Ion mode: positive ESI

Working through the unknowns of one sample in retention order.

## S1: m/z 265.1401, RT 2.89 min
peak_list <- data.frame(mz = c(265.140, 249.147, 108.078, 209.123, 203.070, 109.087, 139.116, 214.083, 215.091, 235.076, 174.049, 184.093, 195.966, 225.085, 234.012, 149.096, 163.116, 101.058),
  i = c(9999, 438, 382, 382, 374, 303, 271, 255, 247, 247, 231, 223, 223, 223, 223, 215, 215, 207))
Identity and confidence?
Best ion formula, uncertain: C13H22NaO4+. A better scan would help confirm this.

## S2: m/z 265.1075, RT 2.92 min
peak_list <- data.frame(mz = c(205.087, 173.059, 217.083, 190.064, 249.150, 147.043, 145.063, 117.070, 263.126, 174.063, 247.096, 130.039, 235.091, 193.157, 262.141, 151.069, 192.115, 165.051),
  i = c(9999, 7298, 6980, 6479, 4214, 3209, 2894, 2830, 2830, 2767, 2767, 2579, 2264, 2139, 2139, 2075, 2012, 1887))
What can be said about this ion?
Best ion formula, uncertain: C14H17O5+.

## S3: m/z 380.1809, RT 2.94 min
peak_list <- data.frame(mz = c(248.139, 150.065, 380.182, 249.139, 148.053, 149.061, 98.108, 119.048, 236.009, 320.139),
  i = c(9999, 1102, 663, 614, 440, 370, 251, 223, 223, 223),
  annotation = c("C13H18N3O2+", NA, "C18H26N3O6+ (precursor)", NA, NA, NA, NA, NA, NA, NA))
Best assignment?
Best ion formula, uncertain: C18H26N3O6+. A better scan would help confirm this.

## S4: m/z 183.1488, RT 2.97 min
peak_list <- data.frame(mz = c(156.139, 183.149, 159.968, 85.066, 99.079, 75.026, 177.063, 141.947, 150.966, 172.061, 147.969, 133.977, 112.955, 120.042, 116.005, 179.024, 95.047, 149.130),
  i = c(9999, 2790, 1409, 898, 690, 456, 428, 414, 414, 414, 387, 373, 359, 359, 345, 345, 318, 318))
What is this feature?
The ion is C10H19N2O+. A better scan would help confirm this.

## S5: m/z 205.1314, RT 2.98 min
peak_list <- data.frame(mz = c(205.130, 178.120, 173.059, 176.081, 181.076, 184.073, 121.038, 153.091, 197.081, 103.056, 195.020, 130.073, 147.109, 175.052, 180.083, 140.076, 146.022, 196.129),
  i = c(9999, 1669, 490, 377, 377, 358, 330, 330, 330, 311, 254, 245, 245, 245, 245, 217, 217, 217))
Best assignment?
Best ion formula, uncertain: C10H18N2NaO+. A better scan would help confirm this.

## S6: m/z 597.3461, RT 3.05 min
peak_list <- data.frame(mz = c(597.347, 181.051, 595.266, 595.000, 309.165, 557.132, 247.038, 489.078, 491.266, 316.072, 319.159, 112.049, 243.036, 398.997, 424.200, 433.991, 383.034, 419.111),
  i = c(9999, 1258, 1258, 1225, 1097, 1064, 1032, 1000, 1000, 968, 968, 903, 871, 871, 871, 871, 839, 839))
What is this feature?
Best ion formula, uncertain: C26H54NaO13+. This ion alone may not settle the call.

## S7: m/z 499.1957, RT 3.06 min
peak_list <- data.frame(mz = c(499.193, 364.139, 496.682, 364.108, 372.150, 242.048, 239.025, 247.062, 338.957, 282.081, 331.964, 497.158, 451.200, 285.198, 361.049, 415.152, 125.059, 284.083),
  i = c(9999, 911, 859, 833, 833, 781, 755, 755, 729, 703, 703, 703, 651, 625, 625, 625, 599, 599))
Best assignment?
Best ion formula, uncertain: C25H32NaO9+. A better scan would help confirm this.

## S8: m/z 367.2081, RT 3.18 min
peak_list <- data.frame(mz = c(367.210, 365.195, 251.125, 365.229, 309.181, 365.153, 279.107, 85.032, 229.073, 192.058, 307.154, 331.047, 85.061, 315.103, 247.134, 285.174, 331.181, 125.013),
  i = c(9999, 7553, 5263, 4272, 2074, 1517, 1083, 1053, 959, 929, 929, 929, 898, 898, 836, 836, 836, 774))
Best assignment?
Best ion formula, uncertain: C18H32NaO6+. A better scan would help confirm this.

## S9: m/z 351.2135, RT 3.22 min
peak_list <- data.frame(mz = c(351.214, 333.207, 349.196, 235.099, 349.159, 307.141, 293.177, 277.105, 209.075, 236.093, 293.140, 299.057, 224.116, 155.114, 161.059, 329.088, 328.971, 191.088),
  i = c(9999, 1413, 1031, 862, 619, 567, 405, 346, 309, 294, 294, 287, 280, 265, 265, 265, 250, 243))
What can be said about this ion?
Best ion formula, uncertain: C18H32NaO5+. This spectrum alone may not be enough to confirm it.

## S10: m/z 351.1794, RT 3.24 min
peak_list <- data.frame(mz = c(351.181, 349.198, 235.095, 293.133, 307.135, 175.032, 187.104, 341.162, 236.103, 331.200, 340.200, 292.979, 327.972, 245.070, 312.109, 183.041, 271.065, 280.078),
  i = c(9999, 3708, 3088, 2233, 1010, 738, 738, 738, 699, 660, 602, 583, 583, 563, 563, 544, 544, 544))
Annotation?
Best ion formula, uncertain: C17H28NaO6+. A better scan would help confirm this.

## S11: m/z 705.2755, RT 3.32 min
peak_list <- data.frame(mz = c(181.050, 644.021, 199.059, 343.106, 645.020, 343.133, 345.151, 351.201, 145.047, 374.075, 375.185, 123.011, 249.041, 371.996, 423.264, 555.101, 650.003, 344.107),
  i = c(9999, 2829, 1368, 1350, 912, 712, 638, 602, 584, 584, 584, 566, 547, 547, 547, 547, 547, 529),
  annotation = c("C9H9O4+", NA, "C9H11O5+", NA, NA, "C23H19O3+", NA, "C16H31O8+", NA, NA, "C14H31O11+", NA, NA, NA, NA, NA, NA, NA))
What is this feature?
Best ion formula, uncertain: C35H45O15+. A better scan would help confirm this.

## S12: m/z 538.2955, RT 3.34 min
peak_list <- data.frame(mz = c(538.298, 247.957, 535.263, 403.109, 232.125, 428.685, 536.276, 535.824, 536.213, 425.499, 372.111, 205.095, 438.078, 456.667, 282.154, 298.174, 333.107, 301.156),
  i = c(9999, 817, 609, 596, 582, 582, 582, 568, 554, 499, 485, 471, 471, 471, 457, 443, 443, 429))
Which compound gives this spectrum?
Best ion formula, uncertain: C26H45NNaO9+. This ion alone may not settle the call.

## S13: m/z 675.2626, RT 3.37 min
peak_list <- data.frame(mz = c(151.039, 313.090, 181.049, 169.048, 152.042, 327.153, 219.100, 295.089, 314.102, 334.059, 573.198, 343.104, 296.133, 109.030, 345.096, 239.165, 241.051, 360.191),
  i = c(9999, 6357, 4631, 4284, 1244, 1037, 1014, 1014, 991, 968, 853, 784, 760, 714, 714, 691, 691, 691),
  annotation = c("C8H7O3+", "C14H17O8+", "C9H9O4+", "C8H9O4+", NA, NA, NA, NA, NA, NA, NA, NA, NA, NA, "C18H17O7+", NA, NA, NA))
Best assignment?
[M+H]+ of C34H42O14; a weak lead is COc1cc(CC(CO)C(CO)Cc2ccc(OC3OC(COC(=O)c4ccc(O)c(OC)c4)C(O)C(O)C3O)c(OC)c2)ccc1O or something close to it. Class: Lignan glycosides. A better scan would help confirm this.
Possible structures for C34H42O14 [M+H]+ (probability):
- COc1cc(CC(CO)C(CO)Cc2ccc(OC3OC(COC(=O)c4ccc(O)c(OC)c4)C(O)C(O)C3O)c(OC)c2)ccc1O: 0.36
- none of these: 0.64

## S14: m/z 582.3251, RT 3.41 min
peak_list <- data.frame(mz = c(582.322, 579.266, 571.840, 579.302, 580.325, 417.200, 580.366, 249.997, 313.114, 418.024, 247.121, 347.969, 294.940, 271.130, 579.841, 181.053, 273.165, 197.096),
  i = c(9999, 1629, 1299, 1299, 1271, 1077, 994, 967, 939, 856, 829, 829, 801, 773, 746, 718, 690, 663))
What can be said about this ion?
Best ion formula, uncertain: C28H49NNaO10+. This ion alone may not settle the call.

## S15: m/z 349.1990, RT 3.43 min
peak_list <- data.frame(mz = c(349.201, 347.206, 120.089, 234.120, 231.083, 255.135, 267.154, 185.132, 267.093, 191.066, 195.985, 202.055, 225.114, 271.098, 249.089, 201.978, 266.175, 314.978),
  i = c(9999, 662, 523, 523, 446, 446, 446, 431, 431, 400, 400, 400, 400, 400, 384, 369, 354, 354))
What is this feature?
Best ion formula, uncertain: C20H29O5+. A better scan would help confirm this.

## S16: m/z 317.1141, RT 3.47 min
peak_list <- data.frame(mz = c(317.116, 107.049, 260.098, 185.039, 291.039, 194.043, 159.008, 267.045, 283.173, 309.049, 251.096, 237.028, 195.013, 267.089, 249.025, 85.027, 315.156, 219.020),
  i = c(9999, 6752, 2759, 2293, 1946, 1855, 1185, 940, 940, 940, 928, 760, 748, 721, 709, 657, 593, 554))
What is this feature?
The ion is C19H18NaO3+. This ion alone may not settle the call.

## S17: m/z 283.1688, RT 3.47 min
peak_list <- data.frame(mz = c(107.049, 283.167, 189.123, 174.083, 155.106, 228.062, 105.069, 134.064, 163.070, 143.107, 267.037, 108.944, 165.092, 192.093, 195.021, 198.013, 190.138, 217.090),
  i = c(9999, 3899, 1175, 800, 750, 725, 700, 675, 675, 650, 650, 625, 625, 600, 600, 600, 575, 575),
  annotation = c("C7H7O+", "C19H23O2+ (precursor)", NA, NA, "C9H15O2+", NA, "C8H9+", NA, NA, "C8H15O2+", NA, NA, "C10H13O2+", NA, NA, NA, NA, NA))
Annotation?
C19H23O2+; most likely C19H22O2 as [M+H]+. No structure assigned.

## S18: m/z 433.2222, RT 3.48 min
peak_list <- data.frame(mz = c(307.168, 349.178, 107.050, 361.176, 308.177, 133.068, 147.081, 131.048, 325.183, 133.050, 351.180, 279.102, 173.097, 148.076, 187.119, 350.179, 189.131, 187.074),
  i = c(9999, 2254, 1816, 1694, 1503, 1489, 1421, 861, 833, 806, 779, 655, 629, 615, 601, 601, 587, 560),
  annotation = c("C21H23O2+", "C23H25O3+ (loss of CH8O4)", NA, NA, "C21H24O2+•", NA, "C10H11O+", NA, NA, "C5H9O4+", "C19H27O6+ (loss of C5H6O)", NA, "C12H13O+", NA, NA, NA, NA, "C12H11O2+"))
Identity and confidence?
Best ion formula, uncertain: C24H33O7+.
Possible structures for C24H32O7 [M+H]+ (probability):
- CCOC(=O)OC1(C(=O)CO)CCC2C3CCC4=CC(=O)C=CC4(C)C3C(O)CC21C: 0.21
- COCC(=O)OC1(C(=O)CO)CCC2C3CCC4=CC(=O)C=CC4(C)C3C(O)CC21C: 0.10
- COCC(=O)OCC(=O)C1(O)CCC2C3CCC4=CC(=O)C=CC4(C)C3C(O)CC21C: 0.07
- CCOC(=O)OCC(=O)C1(O)CCC2C3CCC4=CC(=O)C=CC4(C)C3C(O)CC21C: 0.03
- none of these: 0.59

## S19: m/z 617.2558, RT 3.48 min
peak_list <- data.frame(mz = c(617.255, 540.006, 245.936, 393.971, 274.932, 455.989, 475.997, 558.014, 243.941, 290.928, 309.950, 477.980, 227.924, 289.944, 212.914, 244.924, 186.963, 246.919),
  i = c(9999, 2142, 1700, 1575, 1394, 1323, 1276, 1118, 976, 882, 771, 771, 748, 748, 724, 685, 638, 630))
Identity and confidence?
Best ion formula, uncertain: C30H42NaO12+. A better scan would help confirm this. Some main peaks are unassigned, so the spectrum may be mixed.

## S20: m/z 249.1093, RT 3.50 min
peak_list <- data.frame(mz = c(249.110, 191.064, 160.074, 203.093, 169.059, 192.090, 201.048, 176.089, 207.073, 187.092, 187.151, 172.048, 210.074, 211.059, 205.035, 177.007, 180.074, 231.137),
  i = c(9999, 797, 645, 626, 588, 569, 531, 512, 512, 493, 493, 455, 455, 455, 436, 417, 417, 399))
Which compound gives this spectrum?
Best ion formula, uncertain: C12H18NaO4+. A better scan would help confirm this.

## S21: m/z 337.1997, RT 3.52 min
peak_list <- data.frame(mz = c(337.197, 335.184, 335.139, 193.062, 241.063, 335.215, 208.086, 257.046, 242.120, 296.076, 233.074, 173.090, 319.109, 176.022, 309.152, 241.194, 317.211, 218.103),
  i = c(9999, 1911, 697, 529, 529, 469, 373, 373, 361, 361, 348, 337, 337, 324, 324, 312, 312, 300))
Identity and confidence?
Best ion formula, uncertain: C15H25N6O3+. A better scan would help confirm this.

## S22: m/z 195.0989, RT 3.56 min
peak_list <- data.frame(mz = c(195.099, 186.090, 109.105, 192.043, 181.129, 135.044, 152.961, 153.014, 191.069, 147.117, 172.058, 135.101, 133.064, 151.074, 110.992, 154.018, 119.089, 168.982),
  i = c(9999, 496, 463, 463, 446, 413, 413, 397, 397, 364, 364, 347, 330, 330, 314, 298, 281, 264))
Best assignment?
Best ion formula, uncertain: C9H16NaO3+. A better scan would help confirm this.

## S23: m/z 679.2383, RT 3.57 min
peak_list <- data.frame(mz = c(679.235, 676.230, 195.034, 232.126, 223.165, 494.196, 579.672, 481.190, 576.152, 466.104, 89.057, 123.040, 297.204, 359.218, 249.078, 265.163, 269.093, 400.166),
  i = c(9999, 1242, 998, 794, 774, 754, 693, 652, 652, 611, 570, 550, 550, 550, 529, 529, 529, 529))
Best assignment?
Best ion formula, uncertain: C34H40NaO13+. This ion alone may not settle the call.

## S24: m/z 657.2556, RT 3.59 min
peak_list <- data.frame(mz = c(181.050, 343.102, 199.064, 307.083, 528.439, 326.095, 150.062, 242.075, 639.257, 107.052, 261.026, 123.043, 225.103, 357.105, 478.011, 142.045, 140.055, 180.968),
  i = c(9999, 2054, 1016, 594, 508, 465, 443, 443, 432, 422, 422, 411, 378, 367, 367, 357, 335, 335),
  annotation = c("C9H9O4+", "C15H19O9+", NA, NA, NA, NA, NA, NA, NA, NA, NA, "C7H7O2+", NA, NA, NA, NA, NA, NA))
Best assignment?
Best ion formula, uncertain: C34H41O13+.

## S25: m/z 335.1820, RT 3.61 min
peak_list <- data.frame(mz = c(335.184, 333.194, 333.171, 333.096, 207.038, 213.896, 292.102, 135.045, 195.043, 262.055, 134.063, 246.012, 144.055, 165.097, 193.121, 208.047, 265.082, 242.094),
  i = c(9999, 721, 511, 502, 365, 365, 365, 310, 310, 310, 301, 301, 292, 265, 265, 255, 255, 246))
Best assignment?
Best ion formula, uncertain: C17H28NaO5+. A better scan would help confirm this.
